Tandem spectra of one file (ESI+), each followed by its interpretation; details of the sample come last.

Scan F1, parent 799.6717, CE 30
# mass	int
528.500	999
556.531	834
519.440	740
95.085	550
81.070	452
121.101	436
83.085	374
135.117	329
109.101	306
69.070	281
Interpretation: Best ion formula, uncertain: C49H90NaO6+. The selected precursor is its M+2 isotope peak. The spectrum may be mixed. Observed at 1444 s.

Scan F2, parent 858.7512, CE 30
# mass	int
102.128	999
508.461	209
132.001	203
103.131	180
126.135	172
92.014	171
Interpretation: Best ion formula, uncertain: C54H100NO6+. A better scan would help confirm this. Observed at 1445 s.
Peaks:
- 508.461 C36H60O+•

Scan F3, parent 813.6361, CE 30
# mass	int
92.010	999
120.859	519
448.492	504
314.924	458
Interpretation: The ion is C49H90KO6+. This ion alone may not settle the call. Much of the strong signal is not assigned to this ion. Observed at 1446 s.

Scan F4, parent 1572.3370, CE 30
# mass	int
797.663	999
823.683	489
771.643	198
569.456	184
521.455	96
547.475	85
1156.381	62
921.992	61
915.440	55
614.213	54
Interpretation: The ion is C98H180NaO12+. This ion alone may not settle the call. Much of the strong signal is not assigned to this ion. Observed at 1447 s.

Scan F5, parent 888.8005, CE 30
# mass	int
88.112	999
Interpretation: Best ion formula, uncertain: C56H106NO6+. Observed at 1447 s.

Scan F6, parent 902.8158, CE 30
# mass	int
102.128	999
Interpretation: The ion is C57H108NO6+. Likely class: Glycerolipids. Observed at 1447 s.

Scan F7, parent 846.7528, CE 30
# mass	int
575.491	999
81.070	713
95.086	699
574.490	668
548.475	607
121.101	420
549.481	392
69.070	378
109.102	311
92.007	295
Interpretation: Best ion formula, uncertain: C53H100NO6+. Observed at 1447 s.
Peaks:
- 69.070 C5H9+
- 81.070 C6H9+
- 95.086 C7H11+
- 109.102 C8H13+
- 121.101 C9H13+
- 575.491 C36H65NO4+•

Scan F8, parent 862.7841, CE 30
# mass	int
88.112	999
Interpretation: Best ion formula, uncertain: C54H104NO6+. Observed at 1448 s.

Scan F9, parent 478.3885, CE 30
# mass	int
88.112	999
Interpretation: The ion is C29H52NO4+. Likely class: Steroids and steroid derivatives. Observed at 1448 s.
Peaks:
- 88.112 C5H14N+

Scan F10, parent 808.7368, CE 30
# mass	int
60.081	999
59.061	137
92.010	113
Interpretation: The ion is C50H98NO6+. A better scan would help confirm this. Observed at 1449 s.
Peaks:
- 60.081 C3H10N+

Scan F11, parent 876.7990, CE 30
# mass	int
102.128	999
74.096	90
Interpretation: Best ion formula, uncertain: C55H106NO6+. Likely class: Glycerolipids. Observed at 1449 s.

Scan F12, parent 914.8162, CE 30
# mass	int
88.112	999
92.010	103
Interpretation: Best ion formula, uncertain: C58H108NO6+. Observed at 1449 s.

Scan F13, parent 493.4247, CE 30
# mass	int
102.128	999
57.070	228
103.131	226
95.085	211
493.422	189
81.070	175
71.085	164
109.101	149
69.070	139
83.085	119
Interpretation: The ion is C31H57O4+. Possibly formed in the source. Observed at 1450 s.
Peaks:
- 57.070 C4H9+
- 69.070 C5H9+
- 71.085 C5H11+
- 81.070 C6H9+
- 83.085 C6H11+
- 95.085 C7H11+
- 109.101 C8H13+
- 493.422 C31H57O4+ (precursor)

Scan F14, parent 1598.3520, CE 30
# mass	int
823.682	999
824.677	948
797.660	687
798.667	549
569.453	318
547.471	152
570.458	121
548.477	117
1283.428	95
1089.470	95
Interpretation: Best ion formula, uncertain: C102H181O12+. This ion alone may not settle the call. Much of the strong signal is not assigned to this ion. Observed at 1450 s.

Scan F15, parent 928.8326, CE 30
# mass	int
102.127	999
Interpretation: Best ion formula, uncertain: C59H110NO6+. Observed at 1450 s.

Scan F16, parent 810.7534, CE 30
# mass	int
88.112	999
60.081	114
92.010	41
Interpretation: Best ion formula, uncertain: C50H100NO6+. Observed at 1451 s.

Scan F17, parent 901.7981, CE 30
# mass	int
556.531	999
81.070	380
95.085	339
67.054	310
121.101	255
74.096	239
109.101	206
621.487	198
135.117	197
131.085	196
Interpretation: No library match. Formula: undetermined. Small ions: 135.117 C10H15+, 131.085 C10H11+, 121.101 C9H13+, 109.101 C8H13+, 95.085 C7H11+, 81.070 C6H9+, 74.096 C4H12N+, 67.054 C5H7+. Observed at 1452 s.

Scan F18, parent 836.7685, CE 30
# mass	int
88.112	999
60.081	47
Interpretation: Best ion formula, uncertain: C52H102NO6+. Likely class: Glycerolipids. Observed at 1452 s.

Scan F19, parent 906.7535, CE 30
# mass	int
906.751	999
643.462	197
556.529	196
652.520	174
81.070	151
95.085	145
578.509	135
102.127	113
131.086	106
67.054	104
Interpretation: Best ion formula, uncertain: C58H100NO6+. Likely class: Glycerolipids. Observed at 1453 s.
Peaks:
- 67.054 C5H7+
- 81.070 C6H9+
- 95.085 C7H11+
- 131.086 C10H11+
- 556.529 C34H70NO4+
- 906.751 C58H100NO6+ (precursor)

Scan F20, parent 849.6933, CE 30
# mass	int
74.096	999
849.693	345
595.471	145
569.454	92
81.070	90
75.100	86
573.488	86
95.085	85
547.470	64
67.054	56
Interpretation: The ion is C53H94NaO6+. Much of the strong signal is not assigned to this ion. Observed at 1453 s.

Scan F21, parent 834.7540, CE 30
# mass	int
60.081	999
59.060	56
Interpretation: Best ion formula, uncertain: C52H100NO6+. Observed at 1454 s.

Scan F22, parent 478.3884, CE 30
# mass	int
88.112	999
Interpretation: The ion is C29H52NO4+. Likely class: Steroids and steroid derivatives. A better scan would help confirm this. Observed at 1455 s.
Peaks:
- 88.112 C5H14N+

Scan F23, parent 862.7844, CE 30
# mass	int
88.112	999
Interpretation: Best ion formula, uncertain: C54H104NO6+. Observed at 1455 s.

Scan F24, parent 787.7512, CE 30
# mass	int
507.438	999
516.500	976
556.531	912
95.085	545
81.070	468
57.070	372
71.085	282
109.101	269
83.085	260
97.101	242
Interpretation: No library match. Formula: undetermined. Small ions: 109.101 C8H13+, 97.101 C7H13+, 95.085 C7H11+, 83.085 C6H11+, 81.070 C6H9+, 71.085 C5H11+, 57.070 C4H9+. Observed at 1456 s.

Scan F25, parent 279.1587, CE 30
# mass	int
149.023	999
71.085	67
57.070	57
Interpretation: [M+H]+ of C16H22O4; best candidate, uncertain: MEHP, CCCCC(CC)COC(=O)c1ccccc1C(=O)O. Likely class: Benzene and substituted derivatives. Observed at 1456 s.
Ranked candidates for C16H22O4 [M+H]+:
- MEHP, CCCCC(CC)COC(=O)c1ccccc1C(=O)O (0.66)
- Octyl hydrogen phthalate, CCCCCCCCOC(=O)c1ccccc1C(=O)O (0.04)
- something else (0.30)
Peaks:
- 57.070 C4H9+
- 71.085 C5H11+
- 149.023 C8H5O3+

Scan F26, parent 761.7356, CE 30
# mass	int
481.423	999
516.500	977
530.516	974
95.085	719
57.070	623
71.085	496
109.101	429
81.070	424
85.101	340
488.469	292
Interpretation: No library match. Formula: undetermined. Small ions: 109.101 C8H13+, 95.085 C7H11+, 85.101 C6H13+, 81.070 C6H9+, 71.085 C5H11+, 57.070 C4H9+. Observed at 1456 s.

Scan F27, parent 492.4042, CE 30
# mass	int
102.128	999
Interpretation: Best ion formula, uncertain: C30H54NO4+. Observed at 1457 s.

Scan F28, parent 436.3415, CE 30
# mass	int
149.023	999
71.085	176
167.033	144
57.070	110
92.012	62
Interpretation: C26H46NO4+; most likely C26H42O4 as [M+NH4]+. No structure assigned. Likely class: Benzene and substituted derivatives. Observed at 1458 s.
Ranked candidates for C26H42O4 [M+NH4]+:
- Dinonyl phthalate, CCCCCCCCCOC(=O)c1ccccc1C(=O)OCCCCCCCCC (0.11)
- Octyl decyl phthalate, CCCCCCCCCCOC(=O)c1ccccc1C(=O)OCCCCCCCC (0.05)
- 1-O-heptyl 2-O-undecyl benzene-1,2-dicarboxylate, CCCCCCCCCCCOC(=O)c1ccccc1C(=O)OCCCCCCC (0.04)
- bis(2-ethylheptyl) benzene-1,2-dicarboxylate, CCCCCC(CC)COC(=O)c1ccccc1C(=O)OCC(CC)CCCCC (0.03)
- something else (0.77)
Peaks:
- 57.070 C4H9+
- 71.085 C5H11+
- 149.023 C8H5O3+
- 167.033 C8H7O4+

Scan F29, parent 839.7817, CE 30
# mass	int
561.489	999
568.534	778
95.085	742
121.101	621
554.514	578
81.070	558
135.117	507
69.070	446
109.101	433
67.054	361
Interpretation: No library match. Formula: undetermined. Small ions: 135.117 C10H15+, 121.101 C9H13+, 109.101 C8H13+, 95.085 C7H11+, 81.070 C6H9+, 69.070 C5H9+, 67.054 C5H7+. Observed at 1458 s.

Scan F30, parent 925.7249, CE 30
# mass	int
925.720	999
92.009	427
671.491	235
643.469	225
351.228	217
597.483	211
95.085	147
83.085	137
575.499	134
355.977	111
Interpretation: Best ion formula, uncertain: C59H98NaO6+. This ion alone may not settle the call. Observed at 1459 s.

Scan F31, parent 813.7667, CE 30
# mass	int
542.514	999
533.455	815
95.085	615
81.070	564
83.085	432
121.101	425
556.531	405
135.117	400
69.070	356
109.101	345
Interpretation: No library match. Formula: undetermined. Small ions: 135.117 C10H15+, 121.101 C9H13+, 109.101 C8H13+, 95.085 C7H11+, 83.085 C6H11+, 81.070 C6H9+, 69.070 C5H9+. Observed at 1459 s.

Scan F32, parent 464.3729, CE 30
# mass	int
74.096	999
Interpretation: Best ion formula, uncertain: C28H50NO4+. Observed at 1460 s.
Peaks:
- 74.096 C4H12N+

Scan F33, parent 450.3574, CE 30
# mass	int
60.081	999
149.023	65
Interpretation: The ion is C27H48NO4+. A better scan would help confirm this. Observed at 1461 s.
Peaks:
- 60.081 C3H10N+
- 149.023 C8H5O3+

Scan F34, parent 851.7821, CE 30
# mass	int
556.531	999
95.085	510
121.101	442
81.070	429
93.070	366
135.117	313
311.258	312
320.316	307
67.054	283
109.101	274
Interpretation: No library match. Formula: undetermined. Small ions: 135.117 C10H15+, 121.101 C9H13+, 109.101 C8H13+, 95.085 C7H11+, 93.070 C7H9+, 81.070 C6H9+, 67.054 C5H7+. Observed at 1462 s.

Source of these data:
Source: Mus musculus
Mass spectrometer: Thermo Q Exactive Orbitrap
Preparation in this study: Modified Folch extraction (methanol/chloroform/water 5:5:2) with internal standards; UHPLC on Accucore C30 column, Q Exactive Orbitrap, positive mode, full MS 200-2000 m/z with data-dependent MS2.
Strain: 3T3-L1
Dose: 100 uM
Treatment: iso-FA 16:0[D7] tracer
Cobalamin: 500 nM
Time: 96 h
Material: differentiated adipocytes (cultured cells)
Genotype: Bckdha knockout
Dataset: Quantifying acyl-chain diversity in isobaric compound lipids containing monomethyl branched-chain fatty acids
